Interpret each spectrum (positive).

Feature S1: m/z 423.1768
strong (>30%): 423.1771 [C23H28NaO6+ precursor]
medium (5-30%): 383.1828 301.1406 [C16H22NaO4+ (loss of C7H6O2)] 239.1490 133.0858 121.1009 [C9H13+] 109.1010 [C8H13+] 109.0646 [C7H9O+] 107.0854 [C8H11+] 95.0855 [C7H11+] 93.0697 [C7H9+] 89.0595 85.1012 [C6H13+] 81.0697 [C6H9+] 71.0855 [C5H11+] 69.0699 [C5H9+] 67.0543 [C5H7+] 57.0701 [C4H9+]
Call: Ion C23H28NaO6+, likely [M+Na]+ of C23H28O6; structure open. This scan alone may not settle the call. (p = 0.75). Eluted at 7.2 min.

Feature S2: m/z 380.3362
strong (>30%): 363.3098 [C20H43O5+ (loss of NH3)] 195.1225 [C8H19O5+ (loss of C12H27N)] 133.0857 89.0595
medium (5-30%): 364.3131 177.1118 151.0962 [C6H15O4+] 130.0861 107.0701 [C4H11O3+] 85.1011 [C6H13+] 71.0855 [C5H11+] 57.0701 [C4H9+]
weak (<5%): 257.2473 99.1168 97.1012 90.0628 73.0647 69.0699
Call: Likely 3,6,9,12-Tetraoxatetracosan-1-ol, CCCCCCCCCCCCOCCOCCOCCOCCO or a close isomer (C20H42O5, [M+NH4]+). Class: Organooxygen compounds. (p = 0.79). Eluted at 7.3 min.
Candidates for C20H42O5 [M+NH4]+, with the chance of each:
3,6,9,12-Tetraoxatetracosan-1-ol, CCCCCCCCCCCCOCCOCCOCCOCCO: 0.79
2-[2-[2-[2-(5-methylundecoxy)ethoxy]ethoxy]ethoxy]ethanol, CCCCCCC(C)CCCCOCCOCCOCCOCCO: 0.05
none of these: 0.16

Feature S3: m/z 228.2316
strong (>30%): 228.2318 [C14H30NO+ precursor] 109.1011 [C8H13+ (loss of C6H17NO)] 95.0854 [C7H11+ (loss of C7H19NO)]
medium (5-30%): 193.1585 186.9807 175.1479 163.9646 142.9911 134.9622 133.1011 119.9751 116.9514 97.1011 [C7H13+ (loss of C7H17NO)] 83.0854 [C6H11+ (loss of C8H19NO)] 81.0698 [C6H9+ (loss of C8H21NO)] 69.0699 [C5H9+ (loss of C9H21NO)] 67.0543 [C5H7+ (loss of C9H23NO)] 60.0446 [C2H6NO+ (loss of C12H24)]
Call: Ion formula probably C14H30NO+. (p = 0.64). Eluted at 7.3 min.
Candidates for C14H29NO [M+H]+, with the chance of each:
N-dodecylacetamide, CCCCCCCCCCCCNC(C)=O: 0.07
Tetradecanamide, CCCCCCCCCCCCCC(N)=O: 0.04
none of these: 0.89

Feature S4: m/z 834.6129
strong (>30%): 133.0858 [C6H13O3+] 89.0596 [C4H9O2+] 71.0855 [C5H11+]
medium (5-30%): 834.6187 [C41H88NO15+ precursor] 221.1380 [C10H21O5+] 177.1119 [C8H17O4+] 130.0862 117.0908 [C6H13O2+] 87.0440 [C4H7O2+] 85.1011 [C6H13+] 73.0647 [C4H9O+] 69.0699 [C5H9+]
weak (<5%): 817.5881 [C41H85O15+ (loss of NH3)] 315.2886 131.0702 [C6H11O3+] 113.1323 [C8H17+] 111.1167 99.1167 [C7H15+]
Call: Tentatively CCCCCCCCCCCCCOCCOCCOCCOCCOCCOCCOCCOCCOCCOCCOCCOCCOCCOCCO or a related isomer (C41H84O15, [M+NH4]+). Class: Organooxygen compounds. (p = 0.51). Eluted at 7.1 min.
Candidates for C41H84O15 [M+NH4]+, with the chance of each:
CCCCCCCCCCCCCOCCOCCOCCOCCOCCOCCOCCOCCOCCOCCOCCOCCOCCOCCO: 0.37
CC(C)CCCCCCCCCCOCCOCCOCCOCCOCCOCCOCCOCCOCCOCCOCCOCCOCCOCCO: 0.05
none of these: 0.58

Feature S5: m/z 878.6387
strong (>30%): 133.0857 [C6H13O3+] 89.0595 [C4H9O2+] 71.0855 [C5H11+]
medium (5-30%): 177.1119 [C8H17O4+] 130.0861 117.0908 [C6H13O2+] 87.0439 [C4H7O2+] 85.1011 [C6H13+] 73.0647 [C4H9O+]
weak (<5%): 221.1378 [C10H21O5+] 183.2106 175.0963 161.1170 131.0702 [C6H11O3+] 113.1323 99.1167 97.1012 69.0699
Call: Tentatively CCCCCCCCCCCCCOCCOCCOCCOCCOCCOCCOCCOCCOCCOCCOCCOCCOCCOCCOCCO or a related isomer (C43H88O16, [M+NH4]+). (p = 0.51). Eluted at 7.3 min.
Candidates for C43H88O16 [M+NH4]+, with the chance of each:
CCCCCCCCCCCCCOCCOCCOCCOCCOCCOCCOCCOCCOCCOCCOCCOCCOCCOCCOCCO: 0.28
CC(C)CCCCCCCCCCOCCOCCOCCOCCOCCOCCOCCOCCOCCOCCOCCOCCOCCOCCOCCO: 0.07
none of these: 0.65

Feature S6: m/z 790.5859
strong (>30%): 133.0857 [C6H13O3+] 89.0596 [C4H9O2+] 71.0855 [C5H11+] 57.0701 [C4H9+]
medium (5-30%): 790.5898 [C39H84NO14+ precursor] 177.1119 [C8H17O4+] 130.0861 117.0908 [C6H13O2+] 87.0440 [C4H7O2+] 85.1011 [C6H13+] 73.0647 [C4H9O+]
weak (<5%): 773.5617 315.2888 [C19H39O3+] 221.1378 [C10H21O5+] 131.0701 [C6H11O3+] 113.1323 [C8H17+] 99.1167 [C7H15+] 69.0699 [C5H9+]
Call: Ion C39H84NO14+, likely [M+NH4]+ of C39H80O14; structure open. Class: Organooxygen compounds. (p = 0.90). Eluted at 7.2 min.
Candidates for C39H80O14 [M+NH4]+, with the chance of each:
CCCCCCCCCCCCCOCCOCCOCCOCCOCCOCCOCCOCCOCCOCCOCCOCCOCCO: 0.26
CC(C)CCCCCCCCCCOCCOCCOCCOCCOCCOCCOCCOCCOCCOCCOCCOCCOCCO: 0.05
none of these: 0.69

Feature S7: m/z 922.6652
strong (>30%): 133.0858 [C6H13O3+] 89.0596 [C4H9O2+] 71.0855 [C5H11+]
medium (5-30%): 221.1376 [C10H21O5+] 177.1119 [C8H17O4+] 131.0701 [C6H11O3+] 130.0862 117.0908 [C6H13O2+] 87.0439 [C4H7O2+] 85.1011 [C6H13+] 73.0647 [C4H9O+]
weak (<5%): 315.2886 [C19H39O3+] 271.2628 175.0960 161.1170 [C8H17O3+] 111.1165 [C8H15+] 99.1167 [C7H15+] 97.1011
Call: Ion C45H96NO17+, likely [M+NH4]+ of C45H92O17; structure open. Class: Organooxygen compounds. (p = 0.87). Eluted at 7.1 min.
Candidates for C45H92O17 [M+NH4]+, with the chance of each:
CCCCCCCCCCOCC(C)OCC(C)OCC(C)OCCOCCOCCOCCOCCOCCOCCOCCOCCOCCOCCOCCOCCO (in silico): 0.17
none of these: 0.83

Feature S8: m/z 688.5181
strong (>30%): 133.0857 [C6H13O3+] 89.0596 [C4H9O2+]
medium (5-30%): 257.2474 [C16H33O2+] 177.1119 [C8H17O4+] 130.0861 117.0909 [C6H13O2+] 97.1011 [C7H13+] 87.0440 [C4H7O2+] 85.1011 [C6H13+] 73.0647 [C4H9O+] 71.0855 [C5H11+] 57.0701 [C4H9+]
weak (<5%): 671.4948 [C34H71O12+ (loss of NH3)] 301.2736 [C18H37O3+] 221.1382 [C10H21O5+] 131.0699 107.0702 99.1167
Call: Tentatively CCCCCCCCCCCCOCCOCCOCCOCCOCCOCCOCCOCCOCCOCCOCCO or a related isomer (C34H70O12, [M+NH4]+). Class: Organooxygen compounds. (p = 0.56). Eluted at 7.2 min.
Candidates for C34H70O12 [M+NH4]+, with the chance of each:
CCCCCCCCCCCCOCCOCCOCCOCCOCCOCCOCCOCCOCCOCCOCCO: 0.56
none of these: 0.44

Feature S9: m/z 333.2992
strong (>30%): 151.0963 [C6H15O4+ (loss of C13H26)] 89.0596 85.1011 [C6H13+] 71.0855 [C5H11+] 57.0701 [C4H9+]
medium (5-30%): 133.0857 130.0861 107.0702 [C4H11O3+] 99.1168 [C7H15+] 91.0540 [C7H7+]
weak (<5%): 150.0625 149.0595 113.1323 95.0855 90.0629 72.0889 69.0699 [C5H9+] 58.0653
Call: Tentatively 2-[2-(2-tridecoxyethoxy)ethoxy]ethanol, CCCCCCCCCCCCCOCCOCCOCCO or a related isomer (C19H40O4, [M+H]+). Class: Organooxygen compounds. (p = 0.65). Eluted at 7.4 min.
Candidates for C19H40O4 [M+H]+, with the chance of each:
2-[2-(2-tridecoxyethoxy)ethoxy]ethanol, CCCCCCCCCCCCCOCCOCCOCCO: 0.65
2-[2-[2-(11-methyldodecoxy)ethoxy]ethoxy]ethanol, CC(C)CCCCCCCCCCOCCOCCOCCO: 0.04
none of these: 0.31

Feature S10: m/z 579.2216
strong (>30%): 163.0751 [C10H11O2+] 149.0595 [C9H9O2+] 105.0333 [C7H5O+]
medium (5-30%): 193.0857 [C11H13O3+] 164.0785 89.0595 [C4H9O2+]
weak (<5%): 221.1172 150.0629 133.0857 81.0699 57.0701
Call: Ion formula probably C32H35O10+. Another ion of the same compound would help confirm this. (p = 0.85). Eluted at 7.2 min.

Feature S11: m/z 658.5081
strong (>30%): 133.0857 [C6H13O3+] 89.0595 [C4H9O2+] 71.0855 [C5H11+] 57.0701 [C4H9+]
medium (5-30%): 658.5095 [C33H72NO11+ precursor] 641.4824 [C33H69O11+ (loss of NH3)] 459.2796 [C20H43O11+ (loss of C13H29N)] 221.1380 [C10H21O5+] 177.1118 [C8H17O4+] 117.0908 [C6H13O2+] 87.0439 [C4H7O2+] 85.1010 [C6H13+] 73.0647 [C4H9O+]
weak (<5%): 315.2884 [C19H39O3+] 183.2103 130.0861 113.1323 [C8H17+] 99.1166 [C7H15+]
Call: Tentatively C13-Alcohol-10-ethoxylate, CCCCCCCCCCCCCOCCOCCOCCOCCOCCOCCOCCOCCOCCOCCO or a related isomer (C33H68O11, [M+NH4]+). Class: Organooxygen compounds. (p = 0.53). Eluted at 7.3 min.
Candidates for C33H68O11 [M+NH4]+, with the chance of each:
C13-Alcohol-10-ethoxylate, CCCCCCCCCCCCCOCCOCCOCCOCCOCCOCCOCCOCCOCCOCCO: 0.38
CC(C)CCCCCCCCCCOCCOCCOCCOCCOCCOCCOCCOCCOCCOCCO: 0.04
none of these: 0.58

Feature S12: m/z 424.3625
strong (>30%): 407.3361 [C22H47O6+ (loss of NH3)] 133.0857 89.0595
medium (5-30%): 408.3397 239.1485 [C10H23O6+ (loss of C12H27N)] 177.1119 130.0860 85.1010 [C6H13+] 71.0855 [C5H11+] 57.0701 [C4H9+]
weak (<5%): 257.2474 195.1226 151.0963 107.0701 [C4H11O3+] 97.1011 83.0854 73.0647 [C4H9O+] 69.0699 [C5H9+]
Call: Tentatively Laureth-5, CCCCCCCCCCCCOCCOCCOCCOCCOCCO or a related isomer (C22H46O6, [M+NH4]+). Class: Organooxygen compounds. (p = 0.69). Eluted at 7.3 min.
Candidates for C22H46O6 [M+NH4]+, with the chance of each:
Laureth-5, CCCCCCCCCCCCOCCOCCOCCOCCOCCO: 0.69
CCCCCC(C)CCCCCOCCOCCOCCOCCOCCO: 0.07
CCCCCCCCC(C)CCOCCOCCOCCOCCOCCO: 0.06
CCCCCCC(C)CCCCOCCOCCOCCOCCOCCO: 0.03
none of these: 0.15

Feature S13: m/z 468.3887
strong (>30%): 133.0857 89.0595
medium (5-30%): 451.3623 [C24H51O7+ (loss of NH3)] 283.1747 [C12H27O7+ (loss of C12H27N)] 257.2470 [C16H33O2+] 177.1118 130.0861 109.1010 [C8H13+] 85.1010 [C6H13+] 73.0647 [C4H9O+] 71.0855 [C5H11+] 57.0701 [C4H9+]
weak (<5%): 452.3658 99.1166 97.1011 [C7H13+] 95.0854 69.0699 67.0542 [C5H7+]
Call: Tentatively Hexaethylene glycol monododecyl ether, CCCCCCCCCCCCOCCOCCOCCOCCOCCOCCO or a related isomer (C24H50O7, [M+NH4]+). Class: Organooxygen compounds. (p = 0.57). Eluted at 7.3 min.
Candidates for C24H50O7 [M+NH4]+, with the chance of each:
Hexaethylene glycol monododecyl ether, CCCCCCCCCCCCOCCOCCOCCOCCOCCOCCO: 0.57
none of these: 0.43

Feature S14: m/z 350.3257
strong (>30%): 333.3007 151.0962 [C6H15O4+ (loss of C13H29N)] 89.0595 85.1011 [C6H13+] 71.0855 [C5H11+] 57.0701 [C4H9+]
medium (5-30%): 133.0857 107.0702 [C4H11O3+] 99.1167 [C7H15+]
weak (<5%): 334.3017 130.0860 127.1476 113.1322 [C8H17+] 103.0755 [C5H11O2+] 95.0853 [C7H11+] 81.0698 [C6H9+] 72.0887 69.0698
Call: Tentatively 2-[2-(2-tridecoxyethoxy)ethoxy]ethanol, CCCCCCCCCCCCCOCCOCCOCCO or a related isomer (C19H40O4, [M+NH4]+). Class: Organooxygen compounds. (p = 0.58). Eluted at 7.3 min.
Candidates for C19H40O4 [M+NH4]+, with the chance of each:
2-[2-(2-tridecoxyethoxy)ethoxy]ethanol, CCCCCCCCCCCCCOCCOCCOCCO: 0.58
2-[2-[2-(11-methyldodecoxy)ethoxy]ethoxy]ethanol, CC(C)CCCCCCCCCCOCCOCCOCCO: 0.07
none of these: 0.35

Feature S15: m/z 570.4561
strong (>30%): 133.0857 [C6H13O3+] 89.0595 [C4H9O2+] 71.0855 [C5H11+] 57.0701 [C4H9+]
medium (5-30%): 570.4565 [C29H64NO9+ precursor] 553.4305 [C29H61O9+ (loss of NH3)] 371.2267 [C16H35O9+ (loss of C13H29N)] 315.2888 221.1380 [C10H21O5+] 177.1118 [C8H17O4+] 117.0908 [C6H13O2+] 99.1166 [C7H15+] 87.0439 [C4H7O2+] 85.1010 [C6H13+]
weak (<5%): 271.2627 [C17H35O2+] 113.1323 [C8H17+] 73.0647 [C4H9O+] 69.0698
Call: Tentatively CCCCCCCCCCCCCOCCOCCOCCOCCOCCOCCOCCOCCO or a related isomer (C29H60O9, [M+NH4]+). Class: Organooxygen compounds. (p = 0.52). Eluted at 7.3 min.
Candidates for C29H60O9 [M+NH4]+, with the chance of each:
CCCCCCCCCCCCCOCCOCCOCCOCCOCCOCCOCCOCCO: 0.41
CC(C)CCCCCCCCCCOCCOCCOCCOCCOCCOCCOCCOCCO: 0.10
none of these: 0.49

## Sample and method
Source given for the study: built environment
Acquired on: Q Exactive
Preparation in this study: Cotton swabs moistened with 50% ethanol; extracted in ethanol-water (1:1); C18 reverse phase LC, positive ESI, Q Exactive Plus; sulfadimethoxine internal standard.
Setting: office building
Method: C18 positive ESI Q Exactive Plus
Extract: 50% ethanol
Surface location: elevator_floorButton
Material: plastic surface swab
Project: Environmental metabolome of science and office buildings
